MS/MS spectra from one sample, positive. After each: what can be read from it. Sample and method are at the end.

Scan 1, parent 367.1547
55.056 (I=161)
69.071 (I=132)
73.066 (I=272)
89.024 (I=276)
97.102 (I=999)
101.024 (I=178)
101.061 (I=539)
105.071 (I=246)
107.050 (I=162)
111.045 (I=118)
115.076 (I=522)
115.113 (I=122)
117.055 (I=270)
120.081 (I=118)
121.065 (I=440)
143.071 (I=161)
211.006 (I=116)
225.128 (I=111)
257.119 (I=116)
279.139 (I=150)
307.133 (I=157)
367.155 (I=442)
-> Candidate ion formulas, none certain: C22H23O5+ 0.72. If C22H23O5+: fragments: 307.133 C20H19O3+, 279.139 C19H19O2+, 257.119 C16H17O3+, 225.128 C16H17O+, 143.071 C7H11O3+, 121.065 C8H9O+, 117.055 C5H9O3+, 115.113 C7H15O+, 115.076 C6H11O2+, 111.045 C6H7O2+, 107.050 C7H7O+, 105.071 C8H9+, 101.061 C5H9O2+, 101.024 C4H5O3+, 97.102 C7H13+, 89.024 C3H5O3+, 73.066 C4H9O+. It comes off at 5.4 min.

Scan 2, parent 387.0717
89.061 (I=32)
100.113 (I=23)
101.060 (I=27)
107.050 (I=18)
121.065 (I=44) = C8H9O+
133.086 (I=26)
204.076 (I=165)
205.081 (I=50)
257.044 (I=31)
261.039 (I=37)
299.056 (I=57) = C16H11O6+ loss of C3H4O3
303.050 (I=61) = C15H11O7+ loss of C4H4O2
313.089 (I=24)
315.051 (I=28)
317.067 (I=48) = C16H13O7+ loss of C3H2O2
327.051 (I=94) = C17H11O7+ loss of C2H4O2
328.053 (I=19)
345.061 (I=999) = C17H13O8+ loss of C2H2O
346.064 (I=231)
347.075 (I=159)
369.061 (I=20)
385.140 (I=24)
-> Best ion formula, uncertain: C19H15O9+. Estimated probability 0.53. It comes off at 5.4 min.

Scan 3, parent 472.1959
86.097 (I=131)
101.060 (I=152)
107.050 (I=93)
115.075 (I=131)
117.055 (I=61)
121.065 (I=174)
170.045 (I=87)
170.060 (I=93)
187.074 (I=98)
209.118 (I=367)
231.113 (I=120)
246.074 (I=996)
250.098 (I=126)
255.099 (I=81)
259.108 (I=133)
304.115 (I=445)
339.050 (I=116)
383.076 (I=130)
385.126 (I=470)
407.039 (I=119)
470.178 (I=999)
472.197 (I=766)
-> Fragments with one fitting formula: 117.055 C5H9O3+, 107.050 C7H7O+, 101.060 C5H9O2+, 86.097 C5H12N+. It comes off at 5.4 min.

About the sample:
Source: Fusarium fujikuroi
MS platform: Q Exactive
Study design: Fusarium fujikuroi was grown in high- or low-nitrogen ICI medium, with or without conditioned medium from Ralstonia solanacearum GMI1000 or its ralsolamycin-deficient ΔrmyA mutant. The study asks how the bacterial lipopeptide ralsolamycin changes fungal secondary metabolite production.
Material: culture extract
Treatment: unconditioned medium control
Medium: low-nitrogen ICI medium (6 mM NH4NO3)
Project: Fusarium
Tags: Co-Culture 10% ICI 100% ICI
MassIVE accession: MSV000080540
